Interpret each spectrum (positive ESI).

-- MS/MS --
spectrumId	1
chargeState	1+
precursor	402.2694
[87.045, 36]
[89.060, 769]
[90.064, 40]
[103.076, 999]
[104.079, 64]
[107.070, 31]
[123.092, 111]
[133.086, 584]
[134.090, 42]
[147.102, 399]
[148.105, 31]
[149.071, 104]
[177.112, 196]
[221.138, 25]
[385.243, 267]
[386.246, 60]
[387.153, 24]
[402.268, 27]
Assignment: Likely COCCOCCOCCOCCOCCOCCOCCOCCO (C17H36O9, [M+NH4]+). Retention 150 s.
Structure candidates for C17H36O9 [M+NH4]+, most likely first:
- COCCOCCOCCOCCOCCOCCOCCOCCO 77%
- not listed 23%
Peaks:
- 402.268 C17H40NO9+ (precursor)
- 385.243 C17H37O9+ (NH3 lost)
- 177.112 C8H17O4+
- 147.102 C7H15O3+ (piece *CCOCCOCCOC)
- 103.076 C5H11O2+ (piece *CCOCCOC)
- 89.060 C4H9O2+

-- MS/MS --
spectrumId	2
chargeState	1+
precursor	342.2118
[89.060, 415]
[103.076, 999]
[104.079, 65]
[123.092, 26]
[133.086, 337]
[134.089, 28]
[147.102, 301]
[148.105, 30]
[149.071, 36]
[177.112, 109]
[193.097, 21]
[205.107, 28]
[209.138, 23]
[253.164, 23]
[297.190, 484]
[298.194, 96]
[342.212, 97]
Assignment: Tentatively COCCOCCOCCOCCOCCOCCOC=O or a related isomer (C14H28O8, [M+NH4]+). Retention 150 s.
Structure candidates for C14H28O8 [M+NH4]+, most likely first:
- COCCOCCOCCOCCOCCOCCOC=O 33%
- not listed 67%
Peaks:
- 342.212 C14H32NO8+ (precursor)
- 297.190 C13H29O7+ (CH3NO lost)
- 177.112 C8H17O4+ (C6H15NO4 lost)
- 147.102 C7H15O3+ (C7H17NO5 lost)
- 103.076 C5H11O2+
- 89.060 C4H9O2+

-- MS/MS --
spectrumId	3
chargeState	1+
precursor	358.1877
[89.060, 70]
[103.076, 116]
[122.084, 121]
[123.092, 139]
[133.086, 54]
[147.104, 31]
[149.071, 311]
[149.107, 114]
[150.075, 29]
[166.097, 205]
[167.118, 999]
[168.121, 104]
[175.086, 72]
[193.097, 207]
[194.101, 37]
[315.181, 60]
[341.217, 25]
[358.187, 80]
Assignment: Ion C18H24N5O3+, likely [M+H]+ of C18H23N5O3; structure open. Retention 150 s.
Peaks:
- 358.187 C18H24N5O3+ (precursor)
- 315.181 C17H23N4O2+ (HNCO lost)
- 193.097 C10H13N2O2+ (C8H11N3O lost)
- 175.086 C10H11N2O+ (C8H13N3O2 lost)
- 167.118 C9H15N2O+ (C9H9N3O2 lost)
- 166.097 C8H12N3O+ (C10H12N2O2 lost)
- 149.107 C9H13N2+
- 149.071 C8H9N2O+
- 123.092 C7H11N2+
- 103.076 C5H11O2+

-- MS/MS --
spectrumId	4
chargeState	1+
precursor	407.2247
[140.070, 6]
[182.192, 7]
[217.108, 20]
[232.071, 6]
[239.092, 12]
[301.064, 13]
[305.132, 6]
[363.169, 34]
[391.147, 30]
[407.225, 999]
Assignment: Ion formula probably C17H36NaO9+. Another ion of the same compound would help confirm this. Retention 150 s.

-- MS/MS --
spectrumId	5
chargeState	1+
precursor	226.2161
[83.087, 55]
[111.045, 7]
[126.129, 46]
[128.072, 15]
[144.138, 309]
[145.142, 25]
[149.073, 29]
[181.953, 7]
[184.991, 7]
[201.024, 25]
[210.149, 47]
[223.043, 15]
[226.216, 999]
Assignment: Ion C14H28NO+, likely [M+H]+ of C14H27NO; structure open. A better scan would help confirm this. Retention 151 s.
Peaks:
- 226.216 C14H28NO+ (precursor)
- 144.138 C8H18NO+ (C6H10 lost)
- 126.129 C8H16N+ (C6H12O lost)
- 83.087 C6H11+ (C8H17NO lost)

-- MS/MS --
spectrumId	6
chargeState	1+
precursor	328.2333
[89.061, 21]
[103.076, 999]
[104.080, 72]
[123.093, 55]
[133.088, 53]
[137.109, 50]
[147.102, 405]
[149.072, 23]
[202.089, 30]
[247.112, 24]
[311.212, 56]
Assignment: [M+NH4]+ of C14H30O7; best candidate, uncertain: COCCOCCOCCOCCOCCOCCOC. Retention 151 s.
Structure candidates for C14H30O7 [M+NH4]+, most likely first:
- COCCOCCOCCOCCOCCOCCOC 70%
- not listed 30%
Peaks:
- 147.102 C7H15O3+ (C7H19NO4 lost)
- 103.076 C5H11O2+

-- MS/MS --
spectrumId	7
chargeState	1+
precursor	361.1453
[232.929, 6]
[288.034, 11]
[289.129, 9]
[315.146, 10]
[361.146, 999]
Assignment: Ion formula probably C14H26NaO9+. A better scan would help confirm this. Retention 152 s.

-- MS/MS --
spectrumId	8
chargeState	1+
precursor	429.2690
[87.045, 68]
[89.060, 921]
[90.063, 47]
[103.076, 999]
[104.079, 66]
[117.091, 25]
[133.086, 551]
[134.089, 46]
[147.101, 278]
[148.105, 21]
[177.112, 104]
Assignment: Likely nonaethylene glycol monomethyl ether, COCCOCCOCCOCCOCCOCCOCCOCCOCCO (C19H40O10, [M+H]+). Class: Organooxygen compounds. Retention 153 s.
Structure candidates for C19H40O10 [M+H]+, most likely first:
- nonaethylene glycol monomethyl ether, COCCOCCOCCOCCOCCOCCOCCOCCOCCO 76%
- not listed 24%
Peaks:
- 177.112 C8H17O4+
- 147.101 C7H15O3+ (piece *CCOCCOCCOC)
- 103.076 C5H11O2+ (piece *CCOCCOC)
- 89.060 C4H9O2+
- 87.045 C4H7O2+

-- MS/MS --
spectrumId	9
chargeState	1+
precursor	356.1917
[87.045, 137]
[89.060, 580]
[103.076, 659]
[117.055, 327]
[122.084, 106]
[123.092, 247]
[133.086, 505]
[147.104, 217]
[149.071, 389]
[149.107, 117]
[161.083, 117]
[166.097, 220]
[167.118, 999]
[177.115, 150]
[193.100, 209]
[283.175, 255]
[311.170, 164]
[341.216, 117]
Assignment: Ion formula probably C14H30NO9+. Retention 154 s.
Peaks:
- 311.170 C13H27O8+ (CH3NO lost)
- 283.175 C12H27O7+ (C2H3NO2 lost)
- 117.055 C5H9O3+
- 103.076 C5H11O2+
- 89.060 C4H9O2+
- 87.045 C4H7O2+

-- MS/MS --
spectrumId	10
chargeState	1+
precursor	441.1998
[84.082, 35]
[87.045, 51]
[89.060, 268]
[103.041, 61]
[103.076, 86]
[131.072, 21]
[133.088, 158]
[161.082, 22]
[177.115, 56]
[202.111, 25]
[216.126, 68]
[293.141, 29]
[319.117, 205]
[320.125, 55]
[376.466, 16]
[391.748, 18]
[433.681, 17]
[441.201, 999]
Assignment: Ion C23H26N6NaO2+, likely [M+Na]+ of C23H26N6O2; structure open. Class: Benzene and substituted derivatives. Another ion of the same compound would help confirm this. Retention 155 s.
Peaks:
- 441.201 C23H26N6NaO2+ (precursor)
- 293.141 C17H17N4O+ (C6H9N2NaO lost)
- 161.082 C8H9N4+
- 103.076 C5H11O2+
- 87.045 C4H7O2+
- 84.082 C5H10N+

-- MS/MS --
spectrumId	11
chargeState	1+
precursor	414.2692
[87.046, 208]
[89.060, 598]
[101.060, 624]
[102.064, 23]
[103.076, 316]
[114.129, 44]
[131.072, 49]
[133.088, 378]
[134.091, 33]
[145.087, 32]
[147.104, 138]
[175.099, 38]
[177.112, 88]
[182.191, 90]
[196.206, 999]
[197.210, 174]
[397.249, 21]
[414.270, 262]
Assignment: Ion formula probably C18H40NO9+. Retention 155 s.
Peaks:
- 414.270 C18H40NO9+ (precursor)
- 196.206 C13H26N+
- 182.191 C12H24N+
- 177.112 C8H17O4+
- 131.072 C6H11O3+
- 103.076 C5H11O2+
- 101.060 C5H9O2+
- 89.060 C4H9O2+
- 87.046 C4H7O2+

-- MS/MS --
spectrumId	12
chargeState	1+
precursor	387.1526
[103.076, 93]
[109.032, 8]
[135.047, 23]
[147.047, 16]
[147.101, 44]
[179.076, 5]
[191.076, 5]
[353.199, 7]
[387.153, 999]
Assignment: Ion C18H24N2NaO6+, likely [M+Na]+ of C18H24N2O6; structure open. Another ion of the same compound would help confirm this. Retention 156 s.
Peaks:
- 387.153 C18H24N2NaO6+ (precursor)
- 147.101 C7H15O3+
- 103.076 C5H11O2+

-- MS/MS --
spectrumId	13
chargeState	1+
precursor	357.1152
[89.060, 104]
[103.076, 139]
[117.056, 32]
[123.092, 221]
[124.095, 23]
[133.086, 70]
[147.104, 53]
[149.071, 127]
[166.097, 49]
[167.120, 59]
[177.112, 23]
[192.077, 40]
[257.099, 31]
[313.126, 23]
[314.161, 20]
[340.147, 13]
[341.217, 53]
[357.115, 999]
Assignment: Neutral losses: CO2 to 313.126. Small ions: 123.092 C7H11N2+, 89.060 C4H9O2+. Retention 156 s.

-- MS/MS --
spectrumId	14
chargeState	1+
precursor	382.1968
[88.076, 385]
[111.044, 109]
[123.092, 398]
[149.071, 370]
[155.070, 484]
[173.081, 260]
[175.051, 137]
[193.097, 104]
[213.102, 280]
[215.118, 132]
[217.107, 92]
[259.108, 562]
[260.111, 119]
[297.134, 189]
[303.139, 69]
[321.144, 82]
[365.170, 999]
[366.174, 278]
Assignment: Neutral losses: NH3 to 365.170. Ranked ion formulas (unconfirmed): C18H28N3O6+, score 0.79. Assuming C18H28N3O6+: main product ions: 365.170 C18H25N2O6+, 321.144 C16H21N2O5+, 297.134 C15H21O6+, 217.107 C10H17O5+, 215.118 C13H15N2O+, 193.097 C10H13N2O2+, 175.051 C9H7N2O2+, 173.081 C8H13O4+, 155.070 C8H11O3+, 149.071 C8H9N2O+, 123.092 C7H11N2+, 111.044 C6H7O2+, 88.076 C4H10NO+. Retention 156 s.

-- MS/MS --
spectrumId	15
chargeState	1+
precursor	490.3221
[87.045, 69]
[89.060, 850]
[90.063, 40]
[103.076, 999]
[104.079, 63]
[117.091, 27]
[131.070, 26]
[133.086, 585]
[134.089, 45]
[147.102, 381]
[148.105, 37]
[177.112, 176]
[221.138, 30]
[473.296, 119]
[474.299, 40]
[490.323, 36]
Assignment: Likely COCCOCCOCCOCCOCCOCCOCCOCCOCCOCCO (C21H44O11, [M+NH4]+). Retention 157 s.
Structure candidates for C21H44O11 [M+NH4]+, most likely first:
- COCCOCCOCCOCCOCCOCCOCCOCCOCCOCCO 75%
- not listed 25%
Peaks:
- 490.323 C21H48NO11+ (precursor)
- 473.296 C21H45O11+ (NH3 lost)
- 177.112 C8H17O4+
- 147.102 C7H15O3+ (piece *CCOCCOCCOC)
- 103.076 C5H11O2+ (piece *CCOCCOC)
- 89.060 C4H9O2+
- 87.045 C4H7O2+

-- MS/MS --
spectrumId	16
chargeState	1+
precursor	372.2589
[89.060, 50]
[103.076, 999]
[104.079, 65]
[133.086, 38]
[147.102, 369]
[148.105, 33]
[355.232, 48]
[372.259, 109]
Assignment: Likely COCCOCCOCCOCCOCCOCCOCCOC (C16H34O8, [M+NH4]+). Class: Organooxygen compounds. Retention 157 s.
Structure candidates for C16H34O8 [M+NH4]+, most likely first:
- COCCOCCOCCOCCOCCOCCOCCOC 80%
- not listed 20%
Peaks:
- 372.259 C16H38NO8+ (precursor)
- 355.232 C16H35O8+ (NH3 lost)
- 147.102 C7H15O3+ (piece *CCOCCOCCOC)
- 103.076 C5H11O2+ (piece *CCOCCOC)
- 89.060 C4H9O2+ (piece *COCCOC)

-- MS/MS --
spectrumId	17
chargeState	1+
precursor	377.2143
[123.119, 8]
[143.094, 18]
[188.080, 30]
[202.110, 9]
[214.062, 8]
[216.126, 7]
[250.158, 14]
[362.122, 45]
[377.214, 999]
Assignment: Ion formula C16H34NaO8+; adduct and structure open. Another ion of the same compound would help confirm this. Retention 158 s.

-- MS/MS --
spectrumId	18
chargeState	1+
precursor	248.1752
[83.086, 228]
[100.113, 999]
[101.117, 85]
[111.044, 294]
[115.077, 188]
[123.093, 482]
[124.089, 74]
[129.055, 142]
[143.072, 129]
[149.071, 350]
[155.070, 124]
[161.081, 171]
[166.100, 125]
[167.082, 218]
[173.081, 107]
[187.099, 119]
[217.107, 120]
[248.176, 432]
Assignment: Ion C14H22N3O+, likely [M+H]+ of C14H21N3O; structure open. Retention 158 s.
Structure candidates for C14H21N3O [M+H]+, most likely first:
- 1-(3-amino-4-methylphenyl)-3-cyclohexylurea, Cc1ccc(NC(=O)NC2CCCCC2)cc1N 11%
- 1-(5-amino-2-methylphenyl)-3-cyclohexylurea, Cc1ccc(N)cc1NC(=O)NC1CCCCC1 9%
- 1-(3-amino-2-methylphenyl)-3-cyclohexylurea, Cc1c(N)cccc1NC(=O)NC1CCCCC1 8%
- not listed 72%
Peaks:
- 248.176 C14H22N3O+ (precursor)
- 149.071 C8H9N2O+ (C6H13N lost)
- 123.093 C7H11N2+ (C7H11NO lost)
- 100.113 C6H14N+ (C8H8N2O lost)
- 83.086 C6H11+ (C8H11N3O lost)

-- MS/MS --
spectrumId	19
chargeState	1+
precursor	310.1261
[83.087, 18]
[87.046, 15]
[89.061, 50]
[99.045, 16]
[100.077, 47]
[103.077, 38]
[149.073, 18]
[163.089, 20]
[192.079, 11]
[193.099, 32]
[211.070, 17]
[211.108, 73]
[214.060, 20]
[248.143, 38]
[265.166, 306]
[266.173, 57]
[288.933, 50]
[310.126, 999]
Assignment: Small ions: 103.077 C5H11O2+, 100.077 C5H10NO+, 99.045 C5H7O2+, 89.061 C4H9O2+, 83.087 C6H11+. Retention 158 s.

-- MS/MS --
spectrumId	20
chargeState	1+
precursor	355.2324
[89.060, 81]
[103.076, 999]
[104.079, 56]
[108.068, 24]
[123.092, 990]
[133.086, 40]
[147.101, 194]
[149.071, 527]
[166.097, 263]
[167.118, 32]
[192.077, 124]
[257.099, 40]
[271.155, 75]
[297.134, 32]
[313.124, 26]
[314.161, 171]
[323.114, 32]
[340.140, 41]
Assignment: [M+H]+ of C16H34O8; best candidate, uncertain: COCCOCCOCCOCCOCCOCCOCCOC. Some main peaks are unassigned, so the spectrum may be mixed. Retention 159 s.

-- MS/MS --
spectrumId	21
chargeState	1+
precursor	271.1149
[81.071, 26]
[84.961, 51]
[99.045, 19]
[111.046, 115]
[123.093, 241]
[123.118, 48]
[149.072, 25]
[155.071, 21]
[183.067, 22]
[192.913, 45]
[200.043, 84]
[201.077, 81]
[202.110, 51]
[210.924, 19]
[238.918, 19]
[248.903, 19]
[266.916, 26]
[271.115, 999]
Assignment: Ion formula C11H20NaO6+; adduct and structure open. Another ion of the same compound would help confirm this. Retention 159 s.

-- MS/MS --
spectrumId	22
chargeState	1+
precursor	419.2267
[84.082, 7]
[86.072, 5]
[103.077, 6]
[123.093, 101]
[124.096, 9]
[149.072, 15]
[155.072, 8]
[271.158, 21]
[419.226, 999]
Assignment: Ion formula C18H36NaO9+; adduct and structure open. Another ion of the same compound would help confirm this. Retention 160 s.

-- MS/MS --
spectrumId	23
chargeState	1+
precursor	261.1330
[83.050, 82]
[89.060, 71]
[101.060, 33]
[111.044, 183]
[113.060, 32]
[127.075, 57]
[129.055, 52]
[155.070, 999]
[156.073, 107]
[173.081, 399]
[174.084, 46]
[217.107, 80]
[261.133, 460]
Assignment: Likely magnesium adduct ion: MgC12H19N3O2+. Retention 161 s.

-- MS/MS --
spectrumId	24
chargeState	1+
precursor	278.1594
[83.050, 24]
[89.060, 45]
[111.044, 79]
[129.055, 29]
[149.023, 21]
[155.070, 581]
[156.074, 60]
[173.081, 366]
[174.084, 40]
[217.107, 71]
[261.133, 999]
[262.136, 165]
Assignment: [M+NH4]+ of C12H20O6; best candidate, uncertain: 1,4,7,10-tetraoxacyclohexadecane-11,16-dione, O=C1CCCCC(=O)OCCOCCOCCO1. Retention 161 s.
Structure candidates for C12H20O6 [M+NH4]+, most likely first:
- 1,4,7,10-tetraoxacyclohexadecane-11,16-dione, O=C1CCCCC(=O)OCCOCCOCCO1 61%
- not listed 39%
Peaks:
- 261.133 C12H21O6+ (NH3 lost)
- 217.107 C10H17O5+ (C2H7NO lost)
- 173.081 C8H13O4+ (C4H11NO2 lost)
- 111.044 C6H7O2+ (C6H17NO4 lost)
- 89.060 C4H9O2+ (C8H15NO4 lost)

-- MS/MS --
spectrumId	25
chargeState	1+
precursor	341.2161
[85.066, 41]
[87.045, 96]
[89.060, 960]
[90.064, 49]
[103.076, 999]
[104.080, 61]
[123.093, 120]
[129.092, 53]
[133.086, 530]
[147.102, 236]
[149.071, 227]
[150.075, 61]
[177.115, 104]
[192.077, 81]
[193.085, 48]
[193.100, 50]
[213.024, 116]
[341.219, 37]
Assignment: Tentatively COCCOCCOCCOCCOCCOCCOCCO or a related isomer (C15H32O8, [M+H]+). Class: Organooxygen compounds. Retention 161 s.
Structure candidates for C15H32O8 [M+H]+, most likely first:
- COCCOCCOCCOCCOCCOCCOCCO 39%
- not listed 61%
Peaks:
- 341.219 C15H33O8+ (precursor)
- 147.102 C7H15O3+ (C8H18O5 lost)
- 129.092 C7H13O2+
- 103.076 C5H11O2+
- 89.060 C4H9O2+
- 87.045 C4H7O2+
- 85.066 C5H9O+

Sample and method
Organism or sample type: Homo sapiens
MS platform: Q Exactive
Preparation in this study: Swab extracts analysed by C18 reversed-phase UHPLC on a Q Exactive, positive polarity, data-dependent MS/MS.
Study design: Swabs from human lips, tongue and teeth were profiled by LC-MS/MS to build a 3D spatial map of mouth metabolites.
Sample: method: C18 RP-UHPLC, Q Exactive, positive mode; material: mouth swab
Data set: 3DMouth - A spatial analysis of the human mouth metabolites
